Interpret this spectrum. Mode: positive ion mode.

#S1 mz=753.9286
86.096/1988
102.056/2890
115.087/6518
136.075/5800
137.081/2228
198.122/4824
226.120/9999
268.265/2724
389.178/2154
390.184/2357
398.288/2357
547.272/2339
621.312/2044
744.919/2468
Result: Fragments with one fitting formula: 115.087 C5H11N2O+, 102.056 C4H8NO2+, 86.096 C5H12N+. No confident formula. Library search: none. RT = 381 s

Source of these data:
Organism or sample type: Bacillus subtilis with Zea mays
Mass spectrometer: maXis
Preparation in this study: Rhizosphere extracted with 80% methanol; maXis QTOF, C18 column, positive mode, 5 µL injection.
Method: C18 column, positive mode, maXis
Material: maize rhizosphere
Treatment: Bacillus subtilis inoculation
Extract: 80% methanol
Study: 2015 10 05 BacilliInteractions
Keywords: Bacillus Interaction Rhizosphere, Maize
MassIVE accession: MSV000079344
